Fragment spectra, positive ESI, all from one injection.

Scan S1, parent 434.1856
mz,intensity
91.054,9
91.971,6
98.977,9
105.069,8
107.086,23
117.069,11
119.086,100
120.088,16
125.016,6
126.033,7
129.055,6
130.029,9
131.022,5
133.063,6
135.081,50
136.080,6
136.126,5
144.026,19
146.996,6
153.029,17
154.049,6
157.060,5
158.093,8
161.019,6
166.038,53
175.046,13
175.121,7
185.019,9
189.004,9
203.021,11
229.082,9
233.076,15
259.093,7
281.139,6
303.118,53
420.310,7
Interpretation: Small ions: 107.086 C8H11+. No confident formula. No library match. tR 8.4 min.

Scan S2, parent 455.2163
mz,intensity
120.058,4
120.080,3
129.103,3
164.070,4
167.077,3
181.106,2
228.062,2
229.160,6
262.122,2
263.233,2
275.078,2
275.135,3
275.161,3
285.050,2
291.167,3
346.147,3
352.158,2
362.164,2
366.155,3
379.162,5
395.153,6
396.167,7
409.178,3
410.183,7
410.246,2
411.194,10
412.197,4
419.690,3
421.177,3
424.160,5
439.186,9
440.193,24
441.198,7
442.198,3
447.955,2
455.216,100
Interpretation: Neutral losses: C2H6O to 409.178. Ranked ion formulas (unconfirmed): C25H31N2O6+ 0.10. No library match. tR 4.3 min.

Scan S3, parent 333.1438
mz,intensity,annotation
136.077,6,C8H10NO+ loss of C9H11NO4
153.072,6,
167.076,6,
184.147,8,
185.072,12,C11H9N2O+ loss of C6H12O4
185.106,8,C12H13N2+ loss of C5H8O5
189.101,8,C11H13N2O+ loss of C6H8O4
197.076,7,
198.080,26,
199.085,7,
200.109,7,C13H14NO+ loss of C4H7NO4
210.088,9,
212.099,25,
213.100,20,C13H13N2O+ loss of C4H8O4
214.109,10,C10H16NO4+ loss of C7H5NO
224.066,6,
225.067,13,
226.073,52,
227.078,6,
227.115,18,
228.116,10,
229.094,12,
229.129,6,
239.081,6,C14H11N2O2+ loss of C3H10O3
240.090,24,
241.096,100,C14H13N2O2+ loss of C3H8O3
242.101,23,
243.108,10,
244.123,7,
255.112,52,C15H15N2O2+ loss of C2H6O3
256.116,9,
257.128,29,C15H17N2O2+ loss of C2H4O3
283.108,32,C16H15N2O3+ loss of CH6O2
284.106,7,
285.125,18,C16H17N2O3+ loss of CH4O2
303.130,7,C16H19N2O4+ loss of CH2O
Interpretation: Ion C17H21N2O5+, likely [M+H]+ of C17H20N2O5; structure open. tR 4.9 min.

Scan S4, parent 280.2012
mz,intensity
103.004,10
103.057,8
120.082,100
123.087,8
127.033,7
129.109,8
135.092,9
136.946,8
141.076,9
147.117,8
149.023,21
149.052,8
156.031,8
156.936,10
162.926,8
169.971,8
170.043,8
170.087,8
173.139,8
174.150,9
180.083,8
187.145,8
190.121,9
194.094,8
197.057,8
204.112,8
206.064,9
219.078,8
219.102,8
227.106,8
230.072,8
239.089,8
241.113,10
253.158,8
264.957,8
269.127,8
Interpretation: Ranked ion formulas (unconfirmed): C15H26N3O2+ 0.10. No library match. tR 3.6 min.

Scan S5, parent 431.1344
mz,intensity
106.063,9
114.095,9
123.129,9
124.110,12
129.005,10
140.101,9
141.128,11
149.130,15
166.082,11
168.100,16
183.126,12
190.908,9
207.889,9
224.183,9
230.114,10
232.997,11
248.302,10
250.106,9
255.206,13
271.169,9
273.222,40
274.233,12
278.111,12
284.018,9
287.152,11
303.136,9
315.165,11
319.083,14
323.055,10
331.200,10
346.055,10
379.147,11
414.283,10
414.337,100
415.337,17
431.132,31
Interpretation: Ion formula C20H25ClN2NaO5+; adduct and structure open. Another ion of the same compound would help confirm this. Much of the strong signal is not assigned to this ion. tR 6.0 min.

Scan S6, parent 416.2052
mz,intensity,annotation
107.049,19,C7H7O+
121.031,20,
122.083,14,
132.083,12,
143.115,10,
144.081,15,C10H10N+
159.092,19,
165.054,99,C9H9O3+
166.058,12,
167.066,11,
169.996,8,
188.079,9,
192.039,10,
207.064,100,C11H11O4+
208.064,19,
211.075,13,C14H11O2+
239.073,11,C15H11O3+ loss of C8H19NO3
245.184,11,
251.092,46,C13H15O5+ loss of C10H15NO
252.092,18,
253.095,12,
261.130,10,C12H21O6+ loss of C11H9N
271.095,15,C16H15O4+ loss of C7H15NO2
281.084,14,
285.112,11,C17H17O4+ loss of C6H13NO2
288.121,14,C16H18NO4+ loss of C7H12O2
293.152,9,C20H21O2+ loss of C3H9NO4
294.155,11,
302.201,11,
331.214,9,
348.172,9,
349.183,14,
357.133,29,C20H21O6+ loss of C3H9N
358.136,20,
375.198,9,
416.204,10,C23H30NO6+ precursor
Interpretation: Ion formula probably C23H30NO6+. tR 4.5 min.

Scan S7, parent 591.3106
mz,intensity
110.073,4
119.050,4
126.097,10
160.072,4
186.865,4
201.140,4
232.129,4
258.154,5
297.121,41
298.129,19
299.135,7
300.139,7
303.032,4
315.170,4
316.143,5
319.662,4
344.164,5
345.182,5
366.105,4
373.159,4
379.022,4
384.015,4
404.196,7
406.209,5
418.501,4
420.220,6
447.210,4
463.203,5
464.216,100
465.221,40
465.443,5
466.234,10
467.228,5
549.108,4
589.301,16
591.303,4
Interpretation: Ion formula probably C33H41N4O6+. The selected precursor is its M+2 isotope peak. tR 6.3 min.

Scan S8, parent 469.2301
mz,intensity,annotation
109.039,13,C5H5N2O+
120.079,30,C8H10N+
129.066,13,C5H9N2O2+
129.102,28,C6H13N2O+
131.079,13,
140.069,13,
141.071,15,C11H9+
142.076,13,
159.092,16,C10H11N2+
163.078,15,
167.050,14,C12H7O+
174.066,12,C9H8N3O+
201.119,18,
224.141,13,
259.107,15,
261.173,13,C14H21N4O+
265.115,23,
267.122,13,C15H15N4O+
288.122,13,C17H14N5+ loss of C10H15NO2
304.144,14,C19H18N3O+ loss of C8H11N3O
331.143,14,C21H19N2O2+ loss of C6H10N4
333.397,14,
334.160,13,
338.084,14,
347.180,14,C22H23N2O2+ loss of C5H6N4
365.124,13,C24H17N2O2+ loss of C3H12N4
365.159,15,
393.203,16,
395.150,13,C24H19N4O2+ loss of C3H10N2
410.654,13,
425.208,14,C25H25N6O+ loss of C2H4O
435.269,13,
453.198,24,
454.208,33,
467.227,42,
469.232,100,
Interpretation: Ion formula probably C27H29N6O2+. This scan alone may not settle the call. tR 4.7 min.

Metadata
Organism or sample type: Homo sapiens
Instrument: maXis
Study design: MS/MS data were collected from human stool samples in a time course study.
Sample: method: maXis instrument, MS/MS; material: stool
Dataset: Human Stool Study from Human Stool
Repository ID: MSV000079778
